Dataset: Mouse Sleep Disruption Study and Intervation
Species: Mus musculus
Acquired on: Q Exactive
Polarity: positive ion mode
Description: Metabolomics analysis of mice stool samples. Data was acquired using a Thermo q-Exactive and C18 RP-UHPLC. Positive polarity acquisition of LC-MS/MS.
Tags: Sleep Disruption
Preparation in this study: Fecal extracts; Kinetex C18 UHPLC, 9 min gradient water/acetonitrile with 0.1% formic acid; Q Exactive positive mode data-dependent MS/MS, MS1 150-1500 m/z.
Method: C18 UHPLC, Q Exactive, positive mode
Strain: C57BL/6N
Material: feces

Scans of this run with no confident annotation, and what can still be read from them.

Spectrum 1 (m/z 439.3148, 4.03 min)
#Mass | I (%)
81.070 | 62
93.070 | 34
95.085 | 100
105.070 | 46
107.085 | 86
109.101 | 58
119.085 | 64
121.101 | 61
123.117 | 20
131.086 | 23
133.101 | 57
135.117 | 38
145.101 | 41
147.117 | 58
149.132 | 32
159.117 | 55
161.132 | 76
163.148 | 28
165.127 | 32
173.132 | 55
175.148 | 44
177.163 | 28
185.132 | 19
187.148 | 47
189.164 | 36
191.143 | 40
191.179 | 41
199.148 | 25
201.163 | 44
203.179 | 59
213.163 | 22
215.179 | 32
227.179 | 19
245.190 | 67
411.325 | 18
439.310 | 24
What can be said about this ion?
Tentative composition C24H43N2O5+. This ion alone may not settle the call. Confidence 0.89.
Assigned peaks: 81.070 C6H9+; 93.070 C7H9+; 95.085 C7H11+; 105.070 C8H9+; 107.085 C8H11+; 109.101 C8H13+; 119.085 C9H11+; 121.101 C9H13+; 123.117 C9H15+; 131.086 C10H11+; 133.101 C10H13+; 135.117 C10H15+; 145.101 C11H13+; 147.117 C11H15+; 149.132 C11H17+; 159.117 C12H15+; 161.132 C12H17+; 163.148 C12H19+; 165.127 C11H17O+; 173.132 C13H17+; 175.148 C13H19+; 177.163 C13H21+; 185.132 C14H17+; 187.148 C14H19+; 189.164 C14H21+; 191.143 C13H19O+; 191.179 C14H23+; 199.148 C15H19+; 201.163 C15H21+; 203.179 C15H23+; 213.163 C16H21+; 215.179 C16H23+; 227.179 C17H23+; 245.190 C17H25O+ (loss of C7H18N2O4)

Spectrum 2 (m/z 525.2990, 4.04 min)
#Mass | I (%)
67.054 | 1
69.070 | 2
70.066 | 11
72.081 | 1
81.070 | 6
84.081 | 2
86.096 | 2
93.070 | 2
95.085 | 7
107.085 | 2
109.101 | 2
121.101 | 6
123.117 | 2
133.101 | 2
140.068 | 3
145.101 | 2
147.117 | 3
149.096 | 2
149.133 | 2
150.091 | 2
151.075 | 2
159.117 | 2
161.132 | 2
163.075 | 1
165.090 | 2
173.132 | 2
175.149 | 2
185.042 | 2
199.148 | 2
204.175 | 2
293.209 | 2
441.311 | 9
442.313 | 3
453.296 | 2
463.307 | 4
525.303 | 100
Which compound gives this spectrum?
Low-mass fragments fit 173.132 C13H17+, 161.132 C12H17+, 159.117 C12H15+, 149.133 C11H17+, 147.117 C11H15+, 145.101 C11H13+, 133.101 C10H13+, 123.117 C9H15+, 121.101 C9H13+, 109.101 C8H13+, 107.085 C8H11+, 95.085 C7H11+, 93.070 C7H9+, 86.096 C5H12N+, 84.081 C5H10N+, 81.070 C6H9+, 72.081 C4H10N+, 70.066 C4H8N+, 69.070 C5H9+, 67.054 C5H7+. Tentative formulas, best first: C27H45N2O6S+ (score 0.23, explains 96%).

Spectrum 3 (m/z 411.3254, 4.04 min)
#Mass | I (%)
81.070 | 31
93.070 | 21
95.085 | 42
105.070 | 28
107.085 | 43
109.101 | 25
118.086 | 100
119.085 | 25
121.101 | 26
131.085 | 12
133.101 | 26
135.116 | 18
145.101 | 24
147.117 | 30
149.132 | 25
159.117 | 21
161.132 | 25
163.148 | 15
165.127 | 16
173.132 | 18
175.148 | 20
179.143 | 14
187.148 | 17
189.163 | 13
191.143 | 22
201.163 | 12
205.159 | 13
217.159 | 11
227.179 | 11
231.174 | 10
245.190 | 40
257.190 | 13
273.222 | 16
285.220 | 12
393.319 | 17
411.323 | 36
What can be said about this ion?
Ion formula C28H43O2+; adduct and structure open. Confidence 0.99.
Assigned peaks: 81.070 C6H9+; 93.070 C7H9+; 95.085 C7H11+; 105.070 C8H9+; 107.085 C8H11+; 109.101 C8H13+; 119.085 C9H11+; 121.101 C9H13+; 131.085 C10H11+; 133.101 C10H13+; 135.116 C10H15+; 145.101 C11H13+; 147.117 C11H15+; 149.132 C11H17+; 159.117 C12H15+; 161.132 C12H17+; 163.148 C12H19+; 165.127 C11H17O+; 173.132 C13H17+; 175.148 C13H19+; 179.143 C12H19O+; 187.148 C14H19+; 189.163 C14H21+; 191.143 C13H19O+; 201.163 C15H21+; 205.159 C14H21O+; 217.159 C15H21O+ (loss of C13H22O); 227.179 C17H23+ (loss of C11H20O2); 231.174 C16H23O+ (loss of C12H20O); 245.190 C17H25O+ (loss of C11H18O); 257.190 C18H25O+ (loss of C10H18O); 273.222 C19H29O+ (loss of C9H14O); 285.220 C20H29O+ (loss of C8H14O); 411.323 C28H43O2+ (precursor)

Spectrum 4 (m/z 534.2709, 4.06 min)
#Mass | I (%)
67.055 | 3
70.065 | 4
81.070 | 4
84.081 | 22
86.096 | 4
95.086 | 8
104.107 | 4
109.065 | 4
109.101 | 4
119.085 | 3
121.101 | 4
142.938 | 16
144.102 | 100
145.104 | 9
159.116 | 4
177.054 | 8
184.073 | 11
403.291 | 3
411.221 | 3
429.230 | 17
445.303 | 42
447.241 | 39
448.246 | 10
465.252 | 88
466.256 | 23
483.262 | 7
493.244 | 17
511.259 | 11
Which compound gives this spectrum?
Low-mass fragments fit 95.086 C7H11+, 84.081 C5H10N+. Tentative formulas, best first: C25H44NO9S+ (score 0.13, explains 91%).

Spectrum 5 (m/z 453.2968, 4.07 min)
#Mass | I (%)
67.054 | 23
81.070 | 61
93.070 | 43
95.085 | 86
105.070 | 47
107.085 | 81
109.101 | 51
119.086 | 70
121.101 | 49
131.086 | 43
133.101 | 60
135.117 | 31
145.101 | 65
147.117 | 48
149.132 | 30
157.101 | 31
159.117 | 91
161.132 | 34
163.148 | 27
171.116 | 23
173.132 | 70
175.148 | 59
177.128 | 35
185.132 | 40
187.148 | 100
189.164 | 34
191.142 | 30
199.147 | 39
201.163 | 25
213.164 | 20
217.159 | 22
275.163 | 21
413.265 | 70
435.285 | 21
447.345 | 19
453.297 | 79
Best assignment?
Neutral losses: H2O to 435.285. Low-mass fragments fit 173.132 C13H17+, 171.116 C13H15+, 163.148 C12H19+, 161.132 C12H17+, 159.117 C12H15+, 157.101 C12H13+, 149.132 C11H17+, 147.117 C11H15+, 145.101 C11H13+, 135.117 C10H15+, 133.101 C10H13+, 131.086 C10H11+, 121.101 C9H13+, 119.086 C9H11+, 109.101 C8H13+, 107.085 C8H11+, 105.070 C8H9+, 95.085 C7H11+, 93.070 C7H9+, 81.070 C6H9+, 67.054 C5H7+. Tentative formulas, best first: C24H41N2O6+ (score 0.26, explains 100%).

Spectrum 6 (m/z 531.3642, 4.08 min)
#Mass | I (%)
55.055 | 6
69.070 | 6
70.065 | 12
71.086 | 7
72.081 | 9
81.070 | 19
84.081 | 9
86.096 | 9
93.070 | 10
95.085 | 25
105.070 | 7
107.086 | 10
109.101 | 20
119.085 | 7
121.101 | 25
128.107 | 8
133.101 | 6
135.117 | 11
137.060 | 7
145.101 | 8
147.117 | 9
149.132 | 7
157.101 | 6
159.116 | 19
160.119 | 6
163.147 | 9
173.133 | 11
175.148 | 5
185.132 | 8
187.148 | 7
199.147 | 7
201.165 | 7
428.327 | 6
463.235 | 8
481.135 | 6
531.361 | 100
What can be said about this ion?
Low-mass fragments fit 173.133 C13H17+, 159.116 C12H15+, 147.117 C11H15+, 145.101 C11H13+, 135.117 C10H15+, 133.101 C10H13+, 121.101 C9H13+, 119.085 C9H11+, 109.101 C8H13+, 107.086 C8H11+, 105.070 C8H9+, 95.085 C7H11+, 93.070 C7H9+, 86.096 C5H12N+, 84.081 C5H10N+, 81.070 C6H9+, 72.081 C4H10N+, 71.086 C5H11+, 70.065 C4H8N+, 69.070 C5H9+, 55.055 C4H7+. Tentative formulas, best first: C27H51N2O8+ (score 0.08, explains 96%).

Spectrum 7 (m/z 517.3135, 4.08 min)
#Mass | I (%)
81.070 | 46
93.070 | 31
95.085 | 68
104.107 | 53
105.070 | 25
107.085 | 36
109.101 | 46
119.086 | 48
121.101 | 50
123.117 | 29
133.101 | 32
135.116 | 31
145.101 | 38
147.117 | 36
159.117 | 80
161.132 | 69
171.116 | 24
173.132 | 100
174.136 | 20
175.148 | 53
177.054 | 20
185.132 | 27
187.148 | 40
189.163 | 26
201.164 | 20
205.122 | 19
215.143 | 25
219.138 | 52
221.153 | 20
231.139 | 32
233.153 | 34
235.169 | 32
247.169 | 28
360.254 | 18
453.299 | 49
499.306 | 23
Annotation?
Neutral losses: H2O to 499.306, CH2O2 + H2O to 453.299. Low-mass fragments fit 173.132 C13H17+, 161.132 C12H17+, 159.117 C12H15+, 147.117 C11H15+, 145.101 C11H13+, 135.116 C10H15+, 133.101 C10H13+, 123.117 C9H15+, 121.101 C9H13+, 119.086 C9H11+, 109.101 C8H13+, 107.085 C8H11+, 105.070 C8H9+, 104.107 C5H14NO+, 95.085 C7H11+, 93.070 C7H9+, 81.070 C6H9+. Tentative formulas, best first: C25H45N2O9+ (score 0.13, explains 100%).

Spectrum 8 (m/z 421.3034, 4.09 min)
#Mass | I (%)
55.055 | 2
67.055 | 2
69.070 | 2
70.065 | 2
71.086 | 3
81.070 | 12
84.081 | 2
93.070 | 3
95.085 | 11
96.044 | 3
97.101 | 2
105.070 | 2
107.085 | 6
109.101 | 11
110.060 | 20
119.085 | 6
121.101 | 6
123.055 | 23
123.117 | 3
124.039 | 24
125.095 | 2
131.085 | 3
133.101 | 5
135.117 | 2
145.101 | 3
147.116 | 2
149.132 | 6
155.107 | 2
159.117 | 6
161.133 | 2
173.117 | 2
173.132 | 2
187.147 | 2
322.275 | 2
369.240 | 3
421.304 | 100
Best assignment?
Low-mass fragments fit 161.133 C12H17+, 159.117 C12H15+, 149.132 C11H17+, 145.101 C11H13+, 135.117 C10H15+, 133.101 C10H13+, 131.085 C10H11+, 123.117 C9H15+, 121.101 C9H13+, 119.085 C9H11+, 109.101 C8H13+, 107.085 C8H11+, 105.070 C8H9+, 97.101 C7H13+, 95.085 C7H11+, 93.070 C7H9+, 84.081 C5H10N+, 81.070 C6H9+, 71.086 C5H11+, 70.065 C4H8N+, 69.070 C5H9+, 67.055 C5H7+, 55.055 C4H7+.

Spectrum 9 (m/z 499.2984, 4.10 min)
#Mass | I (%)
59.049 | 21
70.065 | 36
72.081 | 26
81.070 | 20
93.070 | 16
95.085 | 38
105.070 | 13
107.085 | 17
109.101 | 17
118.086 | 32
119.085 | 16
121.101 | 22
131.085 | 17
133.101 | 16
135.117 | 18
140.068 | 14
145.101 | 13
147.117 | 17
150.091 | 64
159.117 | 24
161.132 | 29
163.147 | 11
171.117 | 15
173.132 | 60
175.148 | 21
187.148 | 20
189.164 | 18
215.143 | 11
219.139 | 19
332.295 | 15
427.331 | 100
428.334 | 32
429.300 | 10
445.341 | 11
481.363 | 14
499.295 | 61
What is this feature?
Low-mass fragments fit 173.132 C13H17+, 171.117 C13H15+, 161.132 C12H17+, 159.117 C12H15+, 147.117 C11H15+, 145.101 C11H13+, 135.117 C10H15+, 133.101 C10H13+, 131.085 C10H11+, 121.101 C9H13+, 119.085 C9H11+, 118.086 C5H12NO2+, 109.101 C8H13+, 107.085 C8H11+, 105.070 C8H9+, 95.085 C7H11+, 93.070 C7H9+, 81.070 C6H9+, 72.081 C4H10N+, 70.065 C4H8N+, 59.049 C3H7O+. Tentative formulas, best first: C29H43N2O3S+ (score 0.19, explains 95%).

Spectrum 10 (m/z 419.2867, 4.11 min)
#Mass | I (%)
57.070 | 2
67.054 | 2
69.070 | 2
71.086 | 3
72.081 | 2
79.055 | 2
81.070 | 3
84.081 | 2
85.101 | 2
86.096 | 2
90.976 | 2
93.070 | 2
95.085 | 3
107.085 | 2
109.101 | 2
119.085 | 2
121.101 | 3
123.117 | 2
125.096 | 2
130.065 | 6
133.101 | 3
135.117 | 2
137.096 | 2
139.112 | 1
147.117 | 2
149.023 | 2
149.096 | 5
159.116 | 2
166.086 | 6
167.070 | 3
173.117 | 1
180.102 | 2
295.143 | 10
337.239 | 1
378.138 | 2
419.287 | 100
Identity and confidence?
Ion formula C22H40N2NaO4+; adduct and structure open. This ion alone may not settle the call. Confidence 0.93.
Assigned peaks: 57.070 C4H9+; 67.054 C5H7+; 69.070 C5H9+; 71.086 C5H11+; 72.081 C4H10N+; 79.055 C6H7+; 81.070 C6H9+; 84.081 C5H10N+; 85.101 C6H13+; 86.096 C5H12N+; 93.070 C7H9+; 95.085 C7H11+; 107.085 C8H11+; 109.101 C8H13+; 119.085 C9H11+; 121.101 C9H13+; 123.117 C9H15+; 125.096 C8H13O+; 130.065 C9H8N+; 133.101 C10H13+; 135.117 C10H15+; 137.096 C9H13O+; 139.112 C9H15O+; 147.117 C11H15+; 149.023 C8H5O3+; 149.096 C10H13O+; 159.116 C12H15+; 166.086 C9H12NO2+; 167.070 C9H11O3+; 173.117 C9H17O3+; 180.102 C10H14NO2+; 337.239 C20H33O4+ (loss of C2H7N2Na); 419.287 C22H40N2NaO4+ (precursor)

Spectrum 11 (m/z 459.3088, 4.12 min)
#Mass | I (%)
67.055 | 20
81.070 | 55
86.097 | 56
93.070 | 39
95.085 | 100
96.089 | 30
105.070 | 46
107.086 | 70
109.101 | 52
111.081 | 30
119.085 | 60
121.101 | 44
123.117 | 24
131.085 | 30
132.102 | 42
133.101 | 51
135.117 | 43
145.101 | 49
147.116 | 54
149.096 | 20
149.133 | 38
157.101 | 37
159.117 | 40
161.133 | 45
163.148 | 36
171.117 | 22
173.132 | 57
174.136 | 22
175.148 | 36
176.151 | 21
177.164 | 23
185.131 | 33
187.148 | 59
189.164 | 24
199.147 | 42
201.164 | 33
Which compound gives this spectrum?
Low-mass fragments fit 173.132 C13H17+, 171.117 C13H15+, 163.148 C12H19+, 161.133 C12H17+, 159.117 C12H15+, 157.101 C12H13+, 149.133 C11H17+, 147.116 C11H15+, 145.101 C11H13+, 135.117 C10H15+, 133.101 C10H13+, 131.085 C10H11+, 123.117 C9H15+, 121.101 C9H13+, 119.085 C9H11+, 109.101 C8H13+, 107.086 C8H11+, 105.070 C8H9+, 95.085 C7H11+, 93.070 C7H9+, 86.097 C5H12N+, 81.070 C6H9+, 67.055 C5H7+. Tentative formulas, best first: C23H43N2O7+ (score 0.13, explains 100%).

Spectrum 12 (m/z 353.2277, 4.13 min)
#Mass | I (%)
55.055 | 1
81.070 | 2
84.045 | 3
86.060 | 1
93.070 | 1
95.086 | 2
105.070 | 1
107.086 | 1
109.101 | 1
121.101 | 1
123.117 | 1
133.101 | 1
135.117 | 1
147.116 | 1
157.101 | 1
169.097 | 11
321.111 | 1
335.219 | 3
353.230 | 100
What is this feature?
Tentative composition C18H34NaO5+. This scan alone may not settle the call.

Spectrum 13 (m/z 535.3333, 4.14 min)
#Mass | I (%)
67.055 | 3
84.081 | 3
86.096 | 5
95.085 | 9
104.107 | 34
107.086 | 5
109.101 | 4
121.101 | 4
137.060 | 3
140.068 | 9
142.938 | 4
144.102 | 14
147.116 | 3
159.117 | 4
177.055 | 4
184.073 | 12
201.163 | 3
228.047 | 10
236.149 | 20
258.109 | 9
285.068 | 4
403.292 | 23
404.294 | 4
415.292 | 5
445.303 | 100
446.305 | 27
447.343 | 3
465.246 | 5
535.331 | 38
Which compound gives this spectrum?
Neutral losses: C5H8O4 to 403.292. Low-mass fragments fit 107.086 C8H11+, 104.107 C5H14NO+, 95.085 C7H11+.

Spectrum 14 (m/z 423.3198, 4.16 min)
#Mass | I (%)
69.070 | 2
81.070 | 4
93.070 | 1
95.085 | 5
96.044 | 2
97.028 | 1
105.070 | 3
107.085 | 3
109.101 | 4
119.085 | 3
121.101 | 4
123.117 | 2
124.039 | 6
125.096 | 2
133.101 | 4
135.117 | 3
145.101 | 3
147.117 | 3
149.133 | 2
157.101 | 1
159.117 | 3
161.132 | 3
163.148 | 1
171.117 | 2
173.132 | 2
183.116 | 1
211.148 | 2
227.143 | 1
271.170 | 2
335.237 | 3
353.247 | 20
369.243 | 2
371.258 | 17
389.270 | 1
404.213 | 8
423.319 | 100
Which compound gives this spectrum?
Likely formula C24H42N2O4 ([M+H]+, ion C24H43N2O4+). This scan alone may not settle the call. Confidence 0.80.
Assigned peaks: 69.070 C5H9+; 81.070 C6H9+; 93.070 C7H9+; 95.085 C7H11+; 96.044 C5H6NO+; 97.028 C5H5O2+; 105.070 C8H9+; 107.085 C8H11+; 109.101 C8H13+; 119.085 C9H11+; 121.101 C9H13+; 123.117 C9H15+; 124.039 C6H6NO2+; 125.096 C8H13O+; 133.101 C10H13+; 135.117 C10H15+; 145.101 C11H13+; 147.117 C11H15+; 149.133 C11H17+; 157.101 C12H13+; 159.117 C12H15+; 161.132 C12H17+; 163.148 C12H19+; 171.117 C13H15+; 173.132 C13H17+; 183.116 C14H15+; 211.148 C16H19+; 227.143 C16H19O+ (loss of C8H24N2O3); 423.319 C24H43N2O4+ (precursor)

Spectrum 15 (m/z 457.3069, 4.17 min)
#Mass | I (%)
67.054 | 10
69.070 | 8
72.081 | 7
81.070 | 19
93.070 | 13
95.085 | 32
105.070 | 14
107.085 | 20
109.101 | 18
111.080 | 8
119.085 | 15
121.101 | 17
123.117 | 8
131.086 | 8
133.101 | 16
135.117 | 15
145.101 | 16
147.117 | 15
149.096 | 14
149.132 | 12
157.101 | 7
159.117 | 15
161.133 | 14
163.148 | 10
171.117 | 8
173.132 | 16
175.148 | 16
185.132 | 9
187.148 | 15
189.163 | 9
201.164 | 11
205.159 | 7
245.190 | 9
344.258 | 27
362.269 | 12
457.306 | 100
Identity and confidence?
Low-mass fragments fit 173.132 C13H17+, 171.117 C13H15+, 163.148 C12H19+, 161.133 C12H17+, 159.117 C12H15+, 157.101 C12H13+, 149.132 C11H17+, 147.117 C11H15+, 145.101 C11H13+, 135.117 C10H15+, 133.101 C10H13+, 131.086 C10H11+, 123.117 C9H15+, 121.101 C9H13+, 119.085 C9H11+, 109.101 C8H13+, 107.085 C8H11+, 105.070 C8H9+, 95.085 C7H11+, 93.070 C7H9+, 81.070 C6H9+, 72.081 C4H10N+, 69.070 C5H9+, 67.054 C5H7+. Tentative formulas, best first: C27H41N2O4+ (score 0.10, explains 100%).

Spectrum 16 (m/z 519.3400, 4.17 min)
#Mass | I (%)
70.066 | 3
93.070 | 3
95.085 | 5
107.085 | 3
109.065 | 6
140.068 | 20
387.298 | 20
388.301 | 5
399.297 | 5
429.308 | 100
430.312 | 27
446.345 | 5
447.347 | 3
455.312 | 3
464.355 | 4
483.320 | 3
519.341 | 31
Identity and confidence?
Neutral losses: C5H8O4 to 387.298. Low-mass fragments fit 95.085 C7H11+.
